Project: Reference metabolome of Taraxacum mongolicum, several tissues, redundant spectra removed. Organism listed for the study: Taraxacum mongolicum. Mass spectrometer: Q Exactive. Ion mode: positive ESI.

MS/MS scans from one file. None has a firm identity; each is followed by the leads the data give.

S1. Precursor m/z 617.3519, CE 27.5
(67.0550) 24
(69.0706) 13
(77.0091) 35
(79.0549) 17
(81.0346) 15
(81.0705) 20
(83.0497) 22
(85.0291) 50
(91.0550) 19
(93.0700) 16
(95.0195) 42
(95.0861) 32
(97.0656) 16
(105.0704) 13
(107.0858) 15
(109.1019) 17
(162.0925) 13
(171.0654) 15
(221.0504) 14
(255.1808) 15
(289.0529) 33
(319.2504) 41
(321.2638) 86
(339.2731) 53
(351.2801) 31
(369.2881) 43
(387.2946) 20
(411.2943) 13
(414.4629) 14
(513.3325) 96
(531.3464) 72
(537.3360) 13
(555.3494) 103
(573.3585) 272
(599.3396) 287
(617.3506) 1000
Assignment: Low-mass fragments fit 171.0654 C8H11O4+, 109.1019 C8H13+, 107.0858 C8H11+, 95.0861 C7H11+, 93.0700 C7H9+, 85.0291 C4H5O2+, 83.0497 C5H7O+, 81.0705 C6H9+.

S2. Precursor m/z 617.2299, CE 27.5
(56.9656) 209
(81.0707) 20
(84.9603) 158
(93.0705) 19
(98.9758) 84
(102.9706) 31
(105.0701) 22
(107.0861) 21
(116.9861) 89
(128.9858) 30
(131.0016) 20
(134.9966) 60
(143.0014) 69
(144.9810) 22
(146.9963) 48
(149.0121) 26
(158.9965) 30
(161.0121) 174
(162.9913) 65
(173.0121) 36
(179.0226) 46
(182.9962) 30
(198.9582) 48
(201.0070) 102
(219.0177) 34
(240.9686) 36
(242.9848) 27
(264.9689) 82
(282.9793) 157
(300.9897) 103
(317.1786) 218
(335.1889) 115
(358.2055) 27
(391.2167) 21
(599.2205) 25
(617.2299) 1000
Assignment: Neutral losses: H2O to 599.2205. Low-mass fragments fit 107.0861 C8H11+, 105.0701 C8H9+, 93.0705 C7H9+.

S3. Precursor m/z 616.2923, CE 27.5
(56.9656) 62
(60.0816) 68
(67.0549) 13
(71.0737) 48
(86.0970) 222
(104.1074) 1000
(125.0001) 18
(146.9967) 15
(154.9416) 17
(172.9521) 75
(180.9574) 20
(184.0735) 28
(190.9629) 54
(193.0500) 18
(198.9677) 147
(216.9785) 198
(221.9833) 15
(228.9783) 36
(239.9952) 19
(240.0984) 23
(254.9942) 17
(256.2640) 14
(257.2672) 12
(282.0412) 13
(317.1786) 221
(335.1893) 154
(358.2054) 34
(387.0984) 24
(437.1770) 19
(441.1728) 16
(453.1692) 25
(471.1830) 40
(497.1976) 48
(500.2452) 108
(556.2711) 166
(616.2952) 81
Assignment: Low-mass fragments fit 104.1074 C5H14NO+, 86.0970 C5H12N+. Often a marker: 104.1074 (choline); isomers are possible.

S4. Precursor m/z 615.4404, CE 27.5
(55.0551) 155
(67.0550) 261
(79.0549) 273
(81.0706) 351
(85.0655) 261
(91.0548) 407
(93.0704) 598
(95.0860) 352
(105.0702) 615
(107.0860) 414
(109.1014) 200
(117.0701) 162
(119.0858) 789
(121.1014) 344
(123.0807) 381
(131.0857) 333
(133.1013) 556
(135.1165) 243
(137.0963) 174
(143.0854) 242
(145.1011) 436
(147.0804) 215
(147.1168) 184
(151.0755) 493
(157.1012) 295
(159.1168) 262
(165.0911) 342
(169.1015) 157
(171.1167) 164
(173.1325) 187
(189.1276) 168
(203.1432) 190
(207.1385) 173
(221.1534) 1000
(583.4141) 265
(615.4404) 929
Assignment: Best ion formula, uncertain: C41H59O4+.
Peaks:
  615.4404 = C41H59O4+ precursor
  583.4141 = C40H55O3+ (CH4O lost)
  221.1534 = C14H21O2+
  207.1385 = C13H19O2+
  203.1432 = C14H19O+
  189.1276 = C13H17O+
  173.1325 = C13H17+
  171.1167 = C13H15+
  169.1015 = C13H13+
  165.0911 = C10H13O2+
  159.1168 = C12H15+
  157.1012 = C12H13+
  151.0755 = C9H11O2+
  147.1168 = C11H15+
  147.0804 = C10H11O+
  145.1011 = C11H13+
  143.0854 = C11H11+
  137.0963 = C9H13O+
  135.1165 = C10H15+
  133.1013 = C10H13+
  131.0857 = C10H11+
  123.0807 = C8H11O+
  121.1014 = C9H13+
  119.0858 = C9H11+
  117.0701 = C9H9+
  109.1014 = C8H13+
  107.0860 = C8H11+
  105.0702 = C8H9+
  95.0860 = C7H11+
  93.0704 = C7H9+
  91.0548 = C7H7+
  85.0655 = C5H9O+
  81.0706 = C6H9+
  79.0549 = C6H7+
  67.0550 = C5H7+
  55.0551 = C4H7+

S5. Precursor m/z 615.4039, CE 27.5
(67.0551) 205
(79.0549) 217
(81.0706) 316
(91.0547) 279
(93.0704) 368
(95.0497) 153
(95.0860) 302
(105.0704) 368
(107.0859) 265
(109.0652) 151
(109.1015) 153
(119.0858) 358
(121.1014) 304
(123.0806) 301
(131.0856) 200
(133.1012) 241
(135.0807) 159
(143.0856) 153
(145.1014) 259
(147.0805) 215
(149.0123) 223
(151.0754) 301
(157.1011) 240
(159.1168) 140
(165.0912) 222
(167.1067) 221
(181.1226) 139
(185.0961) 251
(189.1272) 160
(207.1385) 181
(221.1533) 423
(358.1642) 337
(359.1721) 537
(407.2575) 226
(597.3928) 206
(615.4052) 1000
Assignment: Low-mass fragments fit 159.1168 C12H15+, 157.1011 C12H13+, 145.1014 C11H13+, 143.0856 C11H11+, 135.0807 C9H11O+, 133.1012 C10H13+, 131.0856 C10H11+, 123.0806 C8H11O+, 121.1014 C9H13+, 119.0858 C9H11+, 109.1015 C8H13+, 109.0652 C7H9O+, 107.0859 C8H11+, 105.0704 C8H9+, 95.0860 C7H11+, 95.0497 C6H7O+, 93.0704 C7H9+, 91.0547 C7H7+. Often a marker: 91.0547 (benzyl or tropylium); isomers are possible.

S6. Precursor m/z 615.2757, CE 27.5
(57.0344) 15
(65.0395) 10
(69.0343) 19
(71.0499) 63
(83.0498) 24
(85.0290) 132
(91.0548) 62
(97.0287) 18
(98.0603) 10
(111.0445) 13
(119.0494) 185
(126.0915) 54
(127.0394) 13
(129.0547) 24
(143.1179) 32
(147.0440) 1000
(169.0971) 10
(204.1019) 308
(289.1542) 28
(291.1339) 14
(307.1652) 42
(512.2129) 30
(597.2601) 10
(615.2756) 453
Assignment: Tentative formulas, best first: C28H43N2O13+ 0.56. Assuming C28H43N2O13+: main product ions: 307.1652 C16H23N2O4+, 204.1019 C12H14NO2+, 147.0440 C9H7O2+, 126.0915 C7H12NO+, 119.0494 C8H7O+, 91.0548 C7H7+, 85.0290 C4H5O2+, 71.0499 C4H7O+.

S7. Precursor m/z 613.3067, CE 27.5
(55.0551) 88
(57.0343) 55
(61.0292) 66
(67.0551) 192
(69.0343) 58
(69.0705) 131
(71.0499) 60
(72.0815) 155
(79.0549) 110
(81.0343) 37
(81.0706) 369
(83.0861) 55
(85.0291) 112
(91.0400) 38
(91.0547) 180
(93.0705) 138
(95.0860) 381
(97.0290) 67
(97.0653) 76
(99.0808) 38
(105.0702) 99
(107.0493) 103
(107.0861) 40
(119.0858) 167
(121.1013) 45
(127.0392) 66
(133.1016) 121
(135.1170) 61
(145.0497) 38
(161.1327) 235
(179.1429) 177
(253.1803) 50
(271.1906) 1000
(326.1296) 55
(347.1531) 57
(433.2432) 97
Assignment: C27H49O15+; most likely C27H48O15 as [M+H]+. No structure assigned.
Peaks:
  433.2432 = C21H37O9+
  271.1906 = C15H27O4+
  253.1803 = C15H25O3+
  179.1429 = C12H19O+
  161.1327 = C12H17+
  135.1170 = C10H15+
  133.1016 = C10H13+
  127.0392 = C6H7O3+
  121.1013 = C9H13+
  119.0858 = C9H11+
  107.0861 = C8H11+
  107.0493 = C7H7O+
  105.0702 = C8H9+
  97.0653 = C6H9O+
  97.0290 = C5H5O2+
  95.0860 = C7H11+
  93.0705 = C7H9+
  91.0547 = C7H7+
  85.0291 = C4H5O2+
  83.0861 = C6H11+
  81.0706 = C6H9+
  79.0549 = C6H7+
  71.0499 = C4H7O+
  69.0705 = C5H9+
  69.0343 = C4H5O+
  67.0551 = C5H7+
  61.0292 = C2H5O2+
  57.0343 = C3H5O+
  55.0551 = C4H7+

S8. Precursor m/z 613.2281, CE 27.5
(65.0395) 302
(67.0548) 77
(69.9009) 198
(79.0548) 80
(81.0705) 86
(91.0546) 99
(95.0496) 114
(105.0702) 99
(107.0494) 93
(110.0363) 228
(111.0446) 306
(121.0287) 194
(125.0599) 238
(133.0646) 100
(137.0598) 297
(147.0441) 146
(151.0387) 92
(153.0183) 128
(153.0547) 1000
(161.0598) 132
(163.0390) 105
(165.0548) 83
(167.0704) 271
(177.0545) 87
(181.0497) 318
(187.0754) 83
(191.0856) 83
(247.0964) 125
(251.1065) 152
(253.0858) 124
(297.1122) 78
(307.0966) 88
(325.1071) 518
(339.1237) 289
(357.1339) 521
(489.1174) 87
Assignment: C32H37O12+; most likely C32H36O12 as [M+H]+. No structure assigned.
Chance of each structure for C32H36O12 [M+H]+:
  COc1cc(C(=O)C(CO)Oc2c(OC)cc(C3Oc4c(OC)cc(C=CCO)cc4C3CO)cc2OC)cc(OC)c1O (in silico) (15%)
  none of these (85%)
Peaks:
  357.1339 = C20H21O6+
  339.1237 = C20H19O5+
  325.1071 = C19H17O5+
  307.0966 = C19H15O4+
  297.1122 = C18H17O4+
  253.0858 = C16H13O3+
  251.1065 = C17H15O2+
  247.0964 = C14H15O4+
  191.0856 = C15H11+
  187.0754 = C12H11O2+
  181.0497 = C9H9O4+
  177.0545 = C10H9O3+
  167.0704 = C9H11O3+
  165.0548 = C9H9O3+
  163.0390 = C9H7O3+
  161.0598 = C10H9O2+
  153.0547 = C8H9O3+
  153.0183 = C7H5O4+
  151.0387 = C8H7O3+
  147.0441 = C9H7O2+
  137.0598 = C8H9O2+
  133.0646 = C9H9O+
  125.0599 = C7H9O2+
  121.0287 = C7H5O2+
  111.0446 = C6H7O2+
  110.0363 = C6H6O2+•
  107.0494 = C7H7O+
  105.0702 = C8H9+
  95.0496 = C6H7O+
  91.0546 = C7H7+
  81.0705 = C6H9+
  79.0548 = C6H7+
  67.0548 = C5H7+
  65.0395 = C5H5+
